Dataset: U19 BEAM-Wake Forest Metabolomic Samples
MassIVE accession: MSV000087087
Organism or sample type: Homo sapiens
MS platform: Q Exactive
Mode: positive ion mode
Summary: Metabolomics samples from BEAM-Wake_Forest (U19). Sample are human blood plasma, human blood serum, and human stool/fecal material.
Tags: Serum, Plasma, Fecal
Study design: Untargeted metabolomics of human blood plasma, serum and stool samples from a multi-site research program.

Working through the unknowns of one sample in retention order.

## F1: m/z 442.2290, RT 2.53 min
70.0654;336
72.0811;284
86.0965;617
116.0708;246
120.0810;999
163.1118;246 C11H15O+
181.1226;376 C11H17O2+
209.1177;324 C12H17O3+
227.1279;396 C12H19O4+
267.1490;232
Result: Tentative composition C18H36NO11+. A better scan would help confirm this.

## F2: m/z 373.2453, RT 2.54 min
70.0654;89 C4H8N+
84.0445;81 C4H6NO+
86.0965;999 C5H12N+
116.0708;80 C5H10NO2+
129.0661;84 C5H9N2O2+
132.1023;408 C6H14NO2+
196.1450;121 C10H18N3O+ (C7H15NO4 lost)
197.1290;254 C10H17N2O2+ (C7H16N2O3 lost)
215.1392;183 C10H19N2O3+ (C7H14N2O2 lost)
242.1499;114 C11H20N3O3+ (C6H13NO2 lost)
Result: [M+H]+ of C17H32N4O5; a weak lead is Gln-Leu-Ile, CCC(C)C(NC(=O)C(CC(C)C)NC(=O)C(N)CCC(N)=O)C(=O)O or something close to it. Class: Carboxylic acids and derivatives.

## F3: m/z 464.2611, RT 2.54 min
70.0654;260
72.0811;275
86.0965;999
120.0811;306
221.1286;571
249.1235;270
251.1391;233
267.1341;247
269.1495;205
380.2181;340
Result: By mass alone: 120.0811 C8H10N+, 86.0965 C5H12N+, 72.0811 C4H10N+, 70.0654 C4H8N+. Often a marker: 120.0811 (phenylalanine immonium), 86.0965 (leucine or isoleucine immonium), 70.0654 (proline immonium); isomers are possible.

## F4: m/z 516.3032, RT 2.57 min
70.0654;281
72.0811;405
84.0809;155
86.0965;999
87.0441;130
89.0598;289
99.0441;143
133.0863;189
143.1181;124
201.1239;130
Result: By mass alone: 143.1181 C7H15N2O+, 133.0863 C6H13O3+, 99.0441 C5H7O2+, 89.0598 C4H9O2+, 87.0441 C4H7O2+, 86.0965 C5H12N+, 84.0809 C5H10N+, 72.0811 C4H10N+, 70.0654 C4H8N+. Often a marker: 133.0863 (polyethylene glycol unit), 89.0598 (polyethylene glycol unit), 86.0965 (leucine or isoleucine immonium); isomers are possible. Ranked ion formulas (unconfirmed): C23H42N5O8+, score 0.21.

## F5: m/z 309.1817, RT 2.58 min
74.0239;68 C2H4NO2+
86.0965;235 C5H12N+
96.0444;591 C5H6NO+
99.0441;46 C5H7O2+
112.0758;73 C6H10NO+ (C10H15NO3 lost)
120.0810;48 C8H10N+ (C8H15NO4 lost)
125.0964;87 C8H13O+ (C8H12N2O3 lost)
130.0866;139 C6H12NO2+ (C10H13NO2 lost)
132.1022;105 C6H14NO2+ (C10H11NO2 lost)
309.1809;999 precursor
Result: Tentative composition C16H25N2O4+. A better scan would help confirm this.

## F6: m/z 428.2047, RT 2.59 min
70.0654;261 C4H8N+
72.0811;91 C4H10N+
86.0965;294 C5H12N+
104.1071;957 C5H14NO+
116.0708;67 C5H10NO2+
184.0737;999 C5H15NO4P+
185.0772;55
215.1392;316
216.1427;56
428.2046;103 precursor
Result: Probably LPC 9:1;O2, C17H34NO9P, as [M+H]+.

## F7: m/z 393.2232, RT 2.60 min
72.0811;418 C4H10N+
86.0965;355 C5H12N+
114.0916;291 C6H12NO+
116.0708;149 C5H10NO2+
120.0810;373 C8H10N+
128.1073;263 C7H14NO+
136.0761;999 C8H10NO+
235.1442;362
249.1234;131
273.1809;253 C13H25N2O4+ (C4H8O4 lost)
Result: Ion C17H33N2O8+, likely [M+H]+ of C17H32N2O8; structure open. A better scan would help confirm this.

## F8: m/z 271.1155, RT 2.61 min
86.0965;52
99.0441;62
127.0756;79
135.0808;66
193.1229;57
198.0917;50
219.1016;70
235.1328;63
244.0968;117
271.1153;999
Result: By mass alone: 135.0808 C9H11O+, 127.0756 C7H11O2+, 99.0441 C5H7O2+, 86.0965 C5H12N+. Often a marker: 86.0965 (leucine or isoleucine immonium); isomers are possible.
